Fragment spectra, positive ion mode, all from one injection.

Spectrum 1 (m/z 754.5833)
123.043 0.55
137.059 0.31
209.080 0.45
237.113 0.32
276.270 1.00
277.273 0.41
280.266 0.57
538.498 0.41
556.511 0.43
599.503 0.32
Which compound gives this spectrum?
Ion C43H80NO9+, likely [M+H]+ of C43H79NO9; structure open. Estimated probability 0.85. Eluted at 10.4 min.
Fragment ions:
  280.266 C18H34NO+
  276.270 C19H34N+
  237.113 C13H17O4+

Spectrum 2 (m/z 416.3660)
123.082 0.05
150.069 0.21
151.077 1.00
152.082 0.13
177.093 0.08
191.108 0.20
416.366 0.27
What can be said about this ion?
Candidate ion formulas, none certain: C26H46N3O+ (score 0.24, explains 94%). Eluted at 10.7 min.

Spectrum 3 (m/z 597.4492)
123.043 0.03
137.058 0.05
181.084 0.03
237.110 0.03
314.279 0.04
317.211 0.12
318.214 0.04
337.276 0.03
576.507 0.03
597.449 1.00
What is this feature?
Unassigned. Eluted at 10.4 min.

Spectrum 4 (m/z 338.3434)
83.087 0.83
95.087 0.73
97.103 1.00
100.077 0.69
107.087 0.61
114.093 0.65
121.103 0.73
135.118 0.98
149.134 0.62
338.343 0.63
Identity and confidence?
Ion C22H44NO+, likely [M+H]+ of C22H43NO; structure open. Class: Fatty Acyls. Estimated probability 0.96. Eluted at 9.6 min.
Fragment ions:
  338.343 C22H44NO+ (precursor)
  149.134 C11H17+ (C11H27NO lost)
  135.118 C10H15+
  121.103 C9H13+
  114.093 C6H12NO+
  107.087 C8H11+
  100.077 C5H10NO+
  97.103 C7H13+
  95.087 C7H11+
  83.087 C6H11+

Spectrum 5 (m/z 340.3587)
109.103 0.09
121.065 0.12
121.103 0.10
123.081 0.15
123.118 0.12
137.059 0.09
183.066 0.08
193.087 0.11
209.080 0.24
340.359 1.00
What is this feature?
Fragments with one fitting formula: 121.103 C9H13+, 109.103 C8H13+. Eluted at 10.2 min.

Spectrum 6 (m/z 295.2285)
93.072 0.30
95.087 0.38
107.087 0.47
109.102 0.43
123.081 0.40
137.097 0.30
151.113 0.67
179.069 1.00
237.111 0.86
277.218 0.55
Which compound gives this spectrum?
The ion is C18H31O3+. Estimated probability 0.99. Eluted at 10.8 min.
Fragment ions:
  277.218 C18H29O2+ (H2O lost)
  151.113 C10H15O+ (C8H16O2 lost)
  137.097 C9H13O+ (C9H18O2 lost)
  123.081 C8H11O+ (C10H20O2 lost)
  109.102 C8H13+ (C10H18O3 lost)
  107.087 C8H11+ (C10H20O3 lost)
  95.087 C7H11+
  93.072 C7H9+

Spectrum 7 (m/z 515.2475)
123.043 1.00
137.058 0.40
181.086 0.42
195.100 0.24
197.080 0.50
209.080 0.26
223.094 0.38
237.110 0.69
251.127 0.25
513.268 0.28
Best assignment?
Tentative composition C21H35N6O9+. This spectrum alone may not be enough to confirm it. Estimated probability 0.69. Eluted at 9.9 min.
Fragment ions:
  223.094 C7H15N2O6+
  181.086 C6H9N6O+

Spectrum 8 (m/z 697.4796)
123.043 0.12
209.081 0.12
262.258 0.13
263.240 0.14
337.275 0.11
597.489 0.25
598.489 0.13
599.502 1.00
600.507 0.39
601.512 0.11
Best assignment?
The ion is C39H70O8P+. Eluted at 10.0 min.

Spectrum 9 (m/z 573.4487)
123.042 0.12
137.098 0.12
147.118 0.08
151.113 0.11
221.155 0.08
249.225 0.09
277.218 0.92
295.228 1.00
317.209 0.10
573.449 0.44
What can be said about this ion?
Fragments with one fitting formula: 147.118 C11H15+. Eluted at 10.8 min.

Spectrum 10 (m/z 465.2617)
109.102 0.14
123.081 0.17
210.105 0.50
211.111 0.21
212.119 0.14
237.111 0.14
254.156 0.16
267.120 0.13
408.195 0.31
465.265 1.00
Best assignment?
Candidate ion formulas, none certain: C24H37N2O7+ (score 0.12, explains 82%). Fragments with one fitting formula: 109.102 C8H13+. Eluted at 10.7 min.

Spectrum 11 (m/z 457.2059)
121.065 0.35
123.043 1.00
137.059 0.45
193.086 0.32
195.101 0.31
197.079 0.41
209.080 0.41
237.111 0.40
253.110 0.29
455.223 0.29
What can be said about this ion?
Ion C20H34NaO10+, likely [M+Na]+ of C20H34O10; structure open. Estimated probability 0.82. Eluted at 10.3 min.
Fragment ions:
  253.110 C13H17O5+
  237.111 C11H18NaO4+
  209.080 C9H14NaO4+
  197.079 C8H14NaO4+
  195.101 C9H16NaO3+
  193.086 C9H14NaO3+
  137.059 C6H10NaO2+
  123.043 C5H8NaO2+

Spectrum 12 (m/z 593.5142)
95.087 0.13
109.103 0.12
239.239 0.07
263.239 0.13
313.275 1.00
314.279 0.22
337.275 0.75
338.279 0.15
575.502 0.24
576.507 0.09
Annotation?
Tentative composition C37H69O5+. Eluted at 10.5 min.
Fragment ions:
  337.275 C21H37O3+
  313.275 C19H37O3+
  263.239 C18H31O+
  239.239 C16H31O+
  109.103 C8H13+
  95.087 C7H11+

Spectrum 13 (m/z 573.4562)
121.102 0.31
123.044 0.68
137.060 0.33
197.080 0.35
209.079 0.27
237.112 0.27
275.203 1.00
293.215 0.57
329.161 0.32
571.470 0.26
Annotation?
Fragments with one fitting formula: 121.102 C9H13+. Eluted at 10.2 min.

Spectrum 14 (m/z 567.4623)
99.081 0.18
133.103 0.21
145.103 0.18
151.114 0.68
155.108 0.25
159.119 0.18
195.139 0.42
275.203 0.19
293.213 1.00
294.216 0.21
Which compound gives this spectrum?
Fragments with one fitting formula: 159.119 C12H15+, 145.103 C11H13+, 133.103 C10H13+. Eluted at 9.9 min.

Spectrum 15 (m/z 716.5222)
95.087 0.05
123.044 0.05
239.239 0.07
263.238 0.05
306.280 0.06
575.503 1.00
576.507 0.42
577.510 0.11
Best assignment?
Ion C39H75NO8P+, likely [M+H]+ of C39H74NO8P; structure open. Class: Glycerophospholipids. Estimated probability 0.76. Eluted at 9.7 min.
Fragment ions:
  306.280 C20H36NO+
  263.238 C18H31O+
  239.239 C16H31O+
  95.087 C7H11+

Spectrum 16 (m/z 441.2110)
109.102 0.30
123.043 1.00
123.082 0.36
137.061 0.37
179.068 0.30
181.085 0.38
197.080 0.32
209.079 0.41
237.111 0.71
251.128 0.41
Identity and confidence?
Ion C20H34NaO9+, likely [M+Na]+ of C20H34O9; structure open. This scan alone may not settle the call. Estimated probability 0.81. Eluted at 10.5 min.
Fragment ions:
  251.128 C12H20NaO4+ (C8H14O5 lost)
  237.111 C11H18NaO4+
  209.079 C9H14NaO4+
  197.080 C8H14NaO4+
  181.085 C8H14NaO3+
  137.061 C8H9O2+
  123.082 C8H11O+
  123.043 C5H8NaO2+
  109.102 C8H13+

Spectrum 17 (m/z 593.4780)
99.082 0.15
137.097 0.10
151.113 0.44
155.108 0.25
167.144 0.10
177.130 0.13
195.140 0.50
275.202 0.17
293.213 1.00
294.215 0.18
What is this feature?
Tentative composition C36H65O6+. Estimated probability 0.81. Eluted at 9.9 min.
Fragment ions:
  293.213 C18H29O3+
  275.202 C18H27O2+
  195.140 C12H19O2+
  177.130 C12H17O+
  167.144 C11H19O+
  155.108 C9H15O2+
  151.113 C10H15O+
  137.097 C9H13O+
  99.082 C6H11O+

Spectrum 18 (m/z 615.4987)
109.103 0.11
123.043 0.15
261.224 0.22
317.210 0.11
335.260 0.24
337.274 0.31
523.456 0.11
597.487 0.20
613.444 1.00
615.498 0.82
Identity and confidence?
Fragments with one fitting formula: 109.103 C8H13+. Eluted at 9.8 min.

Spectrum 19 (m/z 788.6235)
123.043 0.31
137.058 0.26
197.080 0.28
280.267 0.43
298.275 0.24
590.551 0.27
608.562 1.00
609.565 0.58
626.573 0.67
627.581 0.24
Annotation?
A weak lead: HexCer 38:1;O4, C44H85NO10, [M+H]+. Estimated probability 0.54. Eluted at 10.6 min.
Fragment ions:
  627.581 C42H75O3+ (C2H11NO7 lost)
  626.573 C38H76NO5+ (C6H10O5 lost)
  609.565 C42H73O2+ (C2H13NO8 lost)
  608.562 C38H74NO4+ (C6H12O6 lost)
  298.275 C18H36NO2+
  280.267 C18H34NO+

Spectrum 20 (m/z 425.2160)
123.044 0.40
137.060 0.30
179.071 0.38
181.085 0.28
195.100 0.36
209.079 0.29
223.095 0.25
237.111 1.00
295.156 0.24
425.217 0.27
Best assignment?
Ion C20H34NaO8+, likely [M+Na]+ of C20H34O8; structure open. Estimated probability 0.87. Eluted at 10.2 min.
Fragment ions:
  425.217 C20H34NaO8+ (precursor)
  237.111 C11H18NaO4+ (C9H16O4 lost)
  223.095 C10H16NaO4+
  209.079 C9H14NaO4+
  195.100 C9H16NaO3+
  181.085 C8H14NaO3+

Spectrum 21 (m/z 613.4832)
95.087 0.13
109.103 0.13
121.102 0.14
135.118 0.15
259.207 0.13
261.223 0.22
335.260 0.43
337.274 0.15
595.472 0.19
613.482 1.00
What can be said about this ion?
Candidate ion formulas, none certain: C34H65N2O7+ (score 0.77, explains 96%). If right, neutral C34H64N2O7, [M+H]+. Assuming C34H65N2O7+: fragments: 595.472 C34H63N2O6+, 261.223 C18H29O+, 259.207 C18H27O+, 135.118 C10H15+, 121.102 C9H13+, 109.103 C8H13+, 95.087 C7H11+. Neutral losses: H2O to 595.472. Eluted at 10.0 min.

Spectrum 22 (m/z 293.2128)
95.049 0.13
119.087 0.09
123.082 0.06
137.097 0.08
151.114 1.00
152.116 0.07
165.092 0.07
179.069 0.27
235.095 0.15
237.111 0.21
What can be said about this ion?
Tentative composition C18H29O3+. Estimated probability 0.77. Eluted at 9.9 min.
Ranked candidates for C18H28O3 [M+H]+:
  Mueggelone, CCC=CCC1OC1C=CC1CCCCCCCC(=O)O1, p=0.21
  12,13(S)-EOTrE, CCC=CCC1OC1=CC=CCCCCCCCC(=O)O, p=0.10
  other, p=0.69
Fragment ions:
  165.092 C10H13O2+ (C8H16O lost)
  151.114 C10H15O+ (C8H14O2 lost)
  137.097 C9H13O+ (C9H16O2 lost)
  123.082 C8H11O+ (C10H18O2 lost)
  119.087 C9H11+ (C9H18O3 lost)
  95.049 C6H7O+ (C12H22O2 lost)

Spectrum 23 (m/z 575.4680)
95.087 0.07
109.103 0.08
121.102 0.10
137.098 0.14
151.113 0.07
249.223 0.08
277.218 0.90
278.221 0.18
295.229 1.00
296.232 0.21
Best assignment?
Candidate ion formulas, none certain: C31H63N2O7+ (score 0.43, explains 93%). Fragments with one fitting formula: 109.103 C8H13+, 95.087 C7H11+. Eluted at 10.4 min.

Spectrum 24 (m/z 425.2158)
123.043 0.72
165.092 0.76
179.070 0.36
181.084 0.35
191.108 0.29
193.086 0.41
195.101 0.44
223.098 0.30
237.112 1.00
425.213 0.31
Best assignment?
Tentative composition C20H34NaO8+. This scan alone may not settle the call. Estimated probability 0.68. Eluted at 10.7 min.
Fragment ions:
  237.112 C11H18NaO4+ (C9H16O4 lost)
  195.101 C9H16NaO3+
  181.084 C8H14NaO3+
  179.070 C8H12NaO3+
  165.092 C10H13O2+
  123.043 C5H8NaO2+

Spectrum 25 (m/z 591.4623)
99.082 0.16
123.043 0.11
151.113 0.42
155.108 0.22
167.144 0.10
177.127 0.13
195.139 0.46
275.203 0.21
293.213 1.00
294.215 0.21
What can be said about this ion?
Unknown. Eluted at 9.6 min.

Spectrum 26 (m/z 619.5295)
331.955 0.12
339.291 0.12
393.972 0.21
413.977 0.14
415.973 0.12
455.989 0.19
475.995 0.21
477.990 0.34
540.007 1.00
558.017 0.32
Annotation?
Tentative composition C39H71O5+. Some main peaks are unassigned, so the spectrum may be mixed. Eluted at 10.5 min.

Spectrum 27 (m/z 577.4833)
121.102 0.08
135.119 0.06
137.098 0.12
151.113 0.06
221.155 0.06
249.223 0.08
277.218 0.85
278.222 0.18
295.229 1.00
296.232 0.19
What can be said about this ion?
Tentative composition C36H65O5+. This spectrum alone may not be enough to confirm it. Estimated probability 0.69. Eluted at 10.8 min.
Fragment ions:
  295.229 C18H31O3+
  277.218 C18H29O2+
  249.223 C17H29O+
  221.155 C14H21O2+
  151.113 C10H15O+
  137.098 C9H13O+
  135.119 C10H15+
  121.102 C9H13+

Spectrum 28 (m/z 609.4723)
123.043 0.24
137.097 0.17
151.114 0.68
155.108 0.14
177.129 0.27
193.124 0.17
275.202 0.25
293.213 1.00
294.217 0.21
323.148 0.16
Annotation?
Unassigned. Eluted at 9.9 min.

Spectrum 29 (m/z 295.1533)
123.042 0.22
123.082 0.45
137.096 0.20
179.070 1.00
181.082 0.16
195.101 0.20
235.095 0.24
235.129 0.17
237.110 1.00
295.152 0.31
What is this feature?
Tentative composition C16H23O5+. This spectrum alone may not be enough to confirm it. Eluted at 10.3 min.

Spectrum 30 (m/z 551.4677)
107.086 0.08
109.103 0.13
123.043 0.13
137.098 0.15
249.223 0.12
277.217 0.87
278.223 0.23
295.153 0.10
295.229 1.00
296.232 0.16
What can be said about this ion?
Tentative composition C34H63O5+. Estimated probability 0.52. Eluted at 10.8 min.
Fragment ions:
  295.229 C18H31O3+
  277.217 C18H29O2+
  249.223 C17H29O+
  137.098 C9H13O+
  109.103 C8H13+
  107.086 C8H11+

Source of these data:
Source: Zea mays
MS platform: maXis
Preparation in this study: Foodomics extraction protocol for silage samples; LC-MS on a maXis QTOF instrument.
Run details: material: corn silage; treatment: before ensiling
Data set: Corn silage samples 2017-2018
Tags: silage, fermented
Accession: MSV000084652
